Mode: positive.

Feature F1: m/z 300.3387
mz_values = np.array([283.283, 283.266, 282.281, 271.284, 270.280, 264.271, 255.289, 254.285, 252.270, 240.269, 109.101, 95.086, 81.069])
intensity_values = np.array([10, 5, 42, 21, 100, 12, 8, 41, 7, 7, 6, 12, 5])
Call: Fragments with one fitting formula: 95.086 C7H11+. No confident formula. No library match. The spectrum may be mixed. RT 7.1 min.

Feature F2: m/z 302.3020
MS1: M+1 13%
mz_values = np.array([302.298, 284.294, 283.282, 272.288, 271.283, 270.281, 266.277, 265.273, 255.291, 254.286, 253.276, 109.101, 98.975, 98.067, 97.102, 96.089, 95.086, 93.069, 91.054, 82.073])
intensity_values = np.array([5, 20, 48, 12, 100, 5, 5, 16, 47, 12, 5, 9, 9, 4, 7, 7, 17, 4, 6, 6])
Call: Fragments with one fitting formula: 97.102 C7H13+, 95.086 C7H11+, 91.054 C7H7+. No confident formula. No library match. RT 7.1 min.

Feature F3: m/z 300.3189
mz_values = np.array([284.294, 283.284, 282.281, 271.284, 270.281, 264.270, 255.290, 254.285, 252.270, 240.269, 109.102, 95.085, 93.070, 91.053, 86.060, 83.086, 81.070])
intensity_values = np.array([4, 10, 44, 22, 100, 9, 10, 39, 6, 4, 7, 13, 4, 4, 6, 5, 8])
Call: Fragments with one fitting formula: 95.085 C7H11+, 86.060 C4H8NO+, 81.070 C6H9+. No confident formula. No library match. The spectrum may be mixed. RT 7.2 min.

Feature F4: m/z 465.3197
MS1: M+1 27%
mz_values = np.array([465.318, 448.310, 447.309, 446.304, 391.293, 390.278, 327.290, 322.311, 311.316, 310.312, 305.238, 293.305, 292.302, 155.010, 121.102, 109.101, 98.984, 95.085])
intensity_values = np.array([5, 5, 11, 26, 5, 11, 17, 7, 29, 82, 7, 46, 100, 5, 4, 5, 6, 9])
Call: Ion C23H47NO6P+, likely [M+H]+ of C23H46NO6P; structure open. The selected precursor is its M+1 isotope peak. Estimated probability 0.92. RT 7.2 min.

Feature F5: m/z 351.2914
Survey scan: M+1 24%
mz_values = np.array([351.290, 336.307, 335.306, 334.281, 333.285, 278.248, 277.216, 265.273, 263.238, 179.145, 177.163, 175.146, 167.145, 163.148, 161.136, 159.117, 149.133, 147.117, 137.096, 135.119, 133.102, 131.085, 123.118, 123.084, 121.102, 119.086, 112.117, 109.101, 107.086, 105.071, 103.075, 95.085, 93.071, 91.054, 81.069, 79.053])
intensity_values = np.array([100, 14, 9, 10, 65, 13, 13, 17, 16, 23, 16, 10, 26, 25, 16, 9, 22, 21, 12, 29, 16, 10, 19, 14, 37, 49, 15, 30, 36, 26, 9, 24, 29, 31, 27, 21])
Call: Composition C22H39O3+; not identified further. A better scan would help confirm this. Estimated probability 0.95. RT 7.2 min.
Peaks:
351.290: precursor
277.216: C18H29O2+ (loss of C4H10O)
263.238: C18H31O+ (loss of C4H8O2)
163.148: C12H19+
159.117: C12H15+
149.133: C11H17+
147.117: C11H15+
137.096: C9H13O+
133.102: C10H13+
131.085: C10H11+
123.118: C9H15+
121.102: C9H13+
119.086: C9H11+
109.101: C8H13+
107.086: C8H11+
105.071: C8H9+
103.075: C5H11O2+
95.085: C7H11+
93.071: C7H9+
91.054: C7H7+
81.069: C6H9+

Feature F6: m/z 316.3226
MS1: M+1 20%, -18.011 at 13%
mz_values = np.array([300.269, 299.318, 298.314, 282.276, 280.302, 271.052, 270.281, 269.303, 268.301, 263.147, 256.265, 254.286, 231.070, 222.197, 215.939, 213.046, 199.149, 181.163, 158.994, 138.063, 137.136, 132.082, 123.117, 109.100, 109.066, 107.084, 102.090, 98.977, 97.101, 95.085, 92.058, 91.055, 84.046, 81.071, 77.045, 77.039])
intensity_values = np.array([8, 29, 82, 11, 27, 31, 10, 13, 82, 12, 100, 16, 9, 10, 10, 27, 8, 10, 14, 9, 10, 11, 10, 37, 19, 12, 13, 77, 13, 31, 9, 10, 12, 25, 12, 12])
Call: Best ion formula, uncertain: C19H42NO2+. RT 7.2 min.

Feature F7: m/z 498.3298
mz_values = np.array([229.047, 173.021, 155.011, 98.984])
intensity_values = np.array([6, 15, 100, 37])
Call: A weak lead: LPG O-18:1, C24H49O8P, [M+H]+. The selected precursor is its M+1 isotope peak. Estimated probability 0.52. RT 7.2 min.

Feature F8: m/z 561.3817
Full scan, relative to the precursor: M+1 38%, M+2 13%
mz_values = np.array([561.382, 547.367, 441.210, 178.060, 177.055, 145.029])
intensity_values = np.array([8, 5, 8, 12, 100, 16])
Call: [M+H]+ of C33H52O7; best candidate, uncertain: COc1cc(C=CC(=O)OCC2COC(=O)CCCCCCCCCCCCCCCCCCCO2)ccc1O. Estimated probability 0.51. RT 7.2 min.
Chance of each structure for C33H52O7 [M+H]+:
COc1cc(C=CC(=O)OCC2COC(=O)CCCCCCCCCCCCCCCCCCCO2)ccc1O: 0.51
not listed: 0.49
Peaks:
561.382: precursor
547.367: C32H51O7+ (loss of CH2)
177.055: C10H9O3+
145.029: C9H5O2+

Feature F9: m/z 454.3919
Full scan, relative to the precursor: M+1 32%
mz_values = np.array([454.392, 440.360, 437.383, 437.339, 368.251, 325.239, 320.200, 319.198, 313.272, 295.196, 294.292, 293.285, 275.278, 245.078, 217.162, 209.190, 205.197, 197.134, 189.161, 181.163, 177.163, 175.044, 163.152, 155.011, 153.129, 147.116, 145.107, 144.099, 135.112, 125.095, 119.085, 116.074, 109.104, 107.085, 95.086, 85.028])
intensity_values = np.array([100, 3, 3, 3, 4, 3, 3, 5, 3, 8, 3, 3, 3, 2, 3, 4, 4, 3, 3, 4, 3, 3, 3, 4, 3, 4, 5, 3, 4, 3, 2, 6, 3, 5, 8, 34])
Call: Fragments with one fitting formula: 153.129 C10H17O+, 95.086 C7H11+. Candidate ion formulas, none certain: C27H52NO4+, score 0.40. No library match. RT 7.2 min.

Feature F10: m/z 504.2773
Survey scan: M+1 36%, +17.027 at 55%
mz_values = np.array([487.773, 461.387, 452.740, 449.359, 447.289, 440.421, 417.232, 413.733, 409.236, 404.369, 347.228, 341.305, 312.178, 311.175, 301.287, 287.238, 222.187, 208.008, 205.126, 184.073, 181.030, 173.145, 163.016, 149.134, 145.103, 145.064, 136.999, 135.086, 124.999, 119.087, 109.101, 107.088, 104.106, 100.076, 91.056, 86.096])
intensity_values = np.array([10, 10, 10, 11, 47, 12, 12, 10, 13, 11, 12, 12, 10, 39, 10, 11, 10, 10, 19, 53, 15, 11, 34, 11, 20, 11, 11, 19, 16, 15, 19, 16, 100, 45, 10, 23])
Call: Fragments with one fitting formula: 149.134 C11H17+, 119.087 C9H11+, 109.101 C8H13+, 104.106 C5H14NO+, 86.096 C5H12N+. Commonly read as 104.106 (choline), though other structures fit. No confident formula. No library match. RT 7.3 min.

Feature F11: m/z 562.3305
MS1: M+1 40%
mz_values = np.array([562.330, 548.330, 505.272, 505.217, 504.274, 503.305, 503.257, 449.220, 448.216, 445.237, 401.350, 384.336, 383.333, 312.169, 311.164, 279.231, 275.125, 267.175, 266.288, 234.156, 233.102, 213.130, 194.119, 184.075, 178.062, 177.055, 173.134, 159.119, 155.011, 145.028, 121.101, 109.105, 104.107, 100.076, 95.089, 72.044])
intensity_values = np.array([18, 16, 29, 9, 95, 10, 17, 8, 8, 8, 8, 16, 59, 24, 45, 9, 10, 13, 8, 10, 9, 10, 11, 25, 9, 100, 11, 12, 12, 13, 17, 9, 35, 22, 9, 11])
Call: Likely the lipid LPC 18:0 (C26H54NO7P, [M+K]+). Another ion of the same compound would help confirm this. Estimated probability 0.81. RT 7.3 min.
Peaks:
562.330: precursor
505.272: C23H47KO7P+ (loss of C3H7N)
503.257: C23H45KO7P+ (loss of C3H9N)
267.175: C19H23O+
194.119: C11H16NO2+
177.055: C10H9O3+
173.134: C13H17+
145.028: C9H5O2+
121.101: C9H13+
104.107: C5H14NO+
100.076: C5H10NO+
72.044: C3H6NO+

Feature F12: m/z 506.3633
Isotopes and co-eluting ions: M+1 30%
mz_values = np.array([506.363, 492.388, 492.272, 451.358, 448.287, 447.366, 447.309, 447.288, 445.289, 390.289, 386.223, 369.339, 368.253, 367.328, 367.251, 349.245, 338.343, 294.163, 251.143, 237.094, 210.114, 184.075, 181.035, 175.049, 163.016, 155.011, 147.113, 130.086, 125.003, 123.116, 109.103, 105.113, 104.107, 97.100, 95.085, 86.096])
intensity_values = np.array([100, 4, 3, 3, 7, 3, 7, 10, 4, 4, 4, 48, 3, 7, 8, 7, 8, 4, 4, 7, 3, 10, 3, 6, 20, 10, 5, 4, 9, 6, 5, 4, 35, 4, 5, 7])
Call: Best ion formula, uncertain: C26H53NO6P+. Likely class: Glycerophospholipids. Estimated probability 0.80. RT 7.3 min.
Peaks:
506.363: precursor
451.358: C24H52O5P+ (loss of C2HNO)
447.288: C23H44O6P+ (loss of C3H9N)
369.339: C23H45O3+
338.343: C22H44NO+
210.114: C11H16NO3+
184.075: C12H10NO+
163.016: C5H8O4P+
155.011: C3H8O5P+
104.107: C5H14NO+
95.085: C7H11+
86.096: C5H12N+

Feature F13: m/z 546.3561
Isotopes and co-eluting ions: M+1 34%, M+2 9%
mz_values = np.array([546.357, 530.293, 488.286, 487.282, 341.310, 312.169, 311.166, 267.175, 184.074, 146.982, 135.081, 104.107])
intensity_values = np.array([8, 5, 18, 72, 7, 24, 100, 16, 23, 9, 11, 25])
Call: Composition C26H54NNaO7P+; not identified further. Likely class: Glycerophospholipids. Estimated probability 0.99. RT 7.3 min.
Peaks:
546.357: precursor
487.282: C23H45NaO7P+ (loss of C3H9N)
267.175: C19H23O+
146.982: C2H5NaO4P+
135.081: C9H11O+
104.107: C5H14NO+

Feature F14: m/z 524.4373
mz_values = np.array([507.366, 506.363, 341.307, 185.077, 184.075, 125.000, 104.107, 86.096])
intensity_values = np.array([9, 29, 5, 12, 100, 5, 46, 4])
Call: Fragments with one fitting formula: 104.107 C5H14NO+. Commonly read as 104.107 (choline), though other structures fit. Candidate ion formulas, none certain: C31H58NO5+, score 0.11. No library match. The spectrum may be mixed. RT 7.3 min.

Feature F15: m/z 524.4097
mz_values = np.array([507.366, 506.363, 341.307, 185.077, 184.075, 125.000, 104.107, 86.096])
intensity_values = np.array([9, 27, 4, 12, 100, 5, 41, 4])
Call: Fragments with one fitting formula: 104.107 C5H14NO+. Commonly read as 104.107 (choline), though other structures fit. Candidate ion formulas, none certain: C29H54N3O5+, score 0.13. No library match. The spectrum may be mixed. RT 7.3 min.

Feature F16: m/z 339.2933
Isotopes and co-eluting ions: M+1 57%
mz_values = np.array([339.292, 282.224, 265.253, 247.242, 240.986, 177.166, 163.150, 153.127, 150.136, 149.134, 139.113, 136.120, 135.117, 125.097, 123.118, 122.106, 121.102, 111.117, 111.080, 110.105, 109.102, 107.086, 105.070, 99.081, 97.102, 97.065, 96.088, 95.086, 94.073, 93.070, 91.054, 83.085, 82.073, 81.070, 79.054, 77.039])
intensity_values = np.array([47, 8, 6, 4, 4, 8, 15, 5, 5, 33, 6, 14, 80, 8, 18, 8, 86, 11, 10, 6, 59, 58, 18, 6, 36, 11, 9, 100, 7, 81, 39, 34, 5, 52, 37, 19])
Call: Fragments with one fitting formula: 139.113 C9H15O+, 135.117 C10H15+, 125.097 C8H13O+, 123.118 C9H15+, 121.102 C9H13+, 111.117 C8H15+, 109.102 C8H13+, 107.086 C8H11+, 105.070 C8H9+, 99.081 C6H11O+, 97.102 C7H13+, 95.086 C7H11+, 93.070 C7H9+, 91.054 C7H7+, 83.085 C6H11+, 81.070 C6H9+, 79.054 C6H7+, 77.039 C6H5+. Commonly read as 91.054 (benzyl or tropylium), though other structures fit. No confident formula. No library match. RT 7.4 min.

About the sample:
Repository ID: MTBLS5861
